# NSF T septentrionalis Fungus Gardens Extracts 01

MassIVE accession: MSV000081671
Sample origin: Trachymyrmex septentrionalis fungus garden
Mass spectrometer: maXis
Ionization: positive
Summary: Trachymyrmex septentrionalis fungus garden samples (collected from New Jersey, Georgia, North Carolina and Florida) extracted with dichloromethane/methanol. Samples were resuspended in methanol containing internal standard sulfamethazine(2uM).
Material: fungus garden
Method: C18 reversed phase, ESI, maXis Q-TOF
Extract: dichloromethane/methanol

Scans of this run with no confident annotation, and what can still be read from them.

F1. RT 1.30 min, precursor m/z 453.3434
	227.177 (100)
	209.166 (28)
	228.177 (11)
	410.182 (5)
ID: Best ion formula, uncertain: C24H45N4O4+. A better scan would help confirm this.

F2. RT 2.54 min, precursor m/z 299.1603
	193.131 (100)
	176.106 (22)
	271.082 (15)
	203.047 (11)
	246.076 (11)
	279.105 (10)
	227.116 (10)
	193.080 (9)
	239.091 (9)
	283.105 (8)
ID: Formula candidates: C14H23N2O5+ 0.09.

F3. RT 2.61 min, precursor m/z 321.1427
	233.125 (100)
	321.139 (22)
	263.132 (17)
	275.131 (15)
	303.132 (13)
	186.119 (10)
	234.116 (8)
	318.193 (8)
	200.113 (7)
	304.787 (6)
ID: Formula candidates: C16H21N2O5+ 0.51. If right, neutral C16H20N2O5, [M+H]+. Mass differences fit H2O to 303.132.

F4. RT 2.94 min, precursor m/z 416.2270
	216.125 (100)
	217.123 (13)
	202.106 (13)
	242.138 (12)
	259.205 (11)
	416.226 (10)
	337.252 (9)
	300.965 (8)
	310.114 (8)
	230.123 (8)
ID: Best ion formula, uncertain: C21H30N5O4+. A better scan would help confirm this. (p = 0.71)

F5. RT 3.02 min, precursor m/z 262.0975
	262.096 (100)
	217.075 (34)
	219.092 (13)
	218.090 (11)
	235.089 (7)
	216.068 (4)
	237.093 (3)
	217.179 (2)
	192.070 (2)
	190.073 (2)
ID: Best ion formula, uncertain: C16H12N3O+. A better scan would help confirm this.

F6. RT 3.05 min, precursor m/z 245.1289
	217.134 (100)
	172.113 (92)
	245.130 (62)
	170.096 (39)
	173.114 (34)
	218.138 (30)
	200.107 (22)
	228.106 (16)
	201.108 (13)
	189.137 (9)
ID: Mass differences fit CO to 217.134, CH3NO to 200.107.

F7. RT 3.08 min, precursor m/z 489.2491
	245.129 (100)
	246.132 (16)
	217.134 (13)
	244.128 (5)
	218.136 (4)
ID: Main product ions: 245.129 C14H17N2O2+, 244.128 C10H18N3O4+, 217.134 C13H17N2O+. Best ion formula, uncertain: C28H33N4O4+. (p = 0.81)

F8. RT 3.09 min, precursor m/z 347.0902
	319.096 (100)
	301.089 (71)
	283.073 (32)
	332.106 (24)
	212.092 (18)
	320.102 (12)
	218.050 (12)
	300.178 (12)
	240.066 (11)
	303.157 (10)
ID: Best ion formula, uncertain: C21H15O5+. A better scan would help confirm this.

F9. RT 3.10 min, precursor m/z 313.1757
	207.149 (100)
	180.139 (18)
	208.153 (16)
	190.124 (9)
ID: Formula candidates: C15H25N2O5+ 0.60. If right, neutral C15H24N2O5, [M+H]+. Under C15H25N2O5+: fragment formulas: 207.149 C12H19N2O+, 180.139 C11H18NO+.

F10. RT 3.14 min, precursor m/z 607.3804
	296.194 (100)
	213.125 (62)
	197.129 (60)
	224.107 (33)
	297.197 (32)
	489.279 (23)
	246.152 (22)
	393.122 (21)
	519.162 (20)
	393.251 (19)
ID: Tentatively CC(C)C(NC(=O)C1CCCN1)C(=O)NC(C(=O)NC(C(=O)N1CCCC1C(=O)N1CCCC1C(=O)O)C(C)C)C(C)C or a related isomer (C30H50N6O7, [M+H]+). A better scan would help confirm this. (p = 0.58).
Possible structures for C30H50N6O7 [M+H]+ (probability): 58% CC(C)C(NC(=O)C1CCCN1)C(=O)NC(C(=O)NC(C(=O)N1CCCC1C(=O)N1CCCC1C(=O)O)C(C)C)C(C)C; 4% CC(C)C(N)C(=O)N1CCCC1C(=O)NC(C(=O)NC(C(=O)N1CCCC1C(=O)N1CCCC1C(=O)O)C(C)C)C(C)C (in silico); 38% none of these

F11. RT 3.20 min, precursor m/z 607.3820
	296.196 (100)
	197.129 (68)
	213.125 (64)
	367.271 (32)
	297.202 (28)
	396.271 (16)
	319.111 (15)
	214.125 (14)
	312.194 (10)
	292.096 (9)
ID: Peaks explained: 296.196 C15H26N3O3+, 197.129 C10H17N2O2+. Best ion formula, uncertain: C30H51N6O7+. (p = 0.57).
Possible structures for C30H50N6O7 [M+H]+ (probability): 38% CC(C)C(NC(=O)C1CCCN1)C(=O)NC(C(=O)NC(C(=O)N1CCCC1C(=O)N1CCCC1C(=O)O)C(C)C)C(C)C; 62% none of these

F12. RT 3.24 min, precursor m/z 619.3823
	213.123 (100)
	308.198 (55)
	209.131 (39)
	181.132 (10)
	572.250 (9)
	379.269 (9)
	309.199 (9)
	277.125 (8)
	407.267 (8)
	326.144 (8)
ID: Likely formula C31H50N6O7 ([M+H]+, ion C31H51N6O7+). A better scan would help confirm this. (p = 0.78)

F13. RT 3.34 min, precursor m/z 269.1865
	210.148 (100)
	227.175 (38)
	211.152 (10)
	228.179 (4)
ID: Best ion formula, uncertain: C17H26NaO+. Possibly formed in the source. Much of the strong signal is not assigned to this ion.

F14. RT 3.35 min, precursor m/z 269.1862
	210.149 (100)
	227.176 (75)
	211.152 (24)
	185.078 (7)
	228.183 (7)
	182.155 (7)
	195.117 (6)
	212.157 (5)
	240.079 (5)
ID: Best ion formula, uncertain: C17H26NaO+. Possibly formed in the source. Much of the strong signal is not assigned to this ion.

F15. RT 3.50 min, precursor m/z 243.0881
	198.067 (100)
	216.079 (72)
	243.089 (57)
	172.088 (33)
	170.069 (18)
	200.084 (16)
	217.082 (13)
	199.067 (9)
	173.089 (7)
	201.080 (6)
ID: Best ion formula, uncertain: C12H11N4O2+. A better scan would help confirm this.
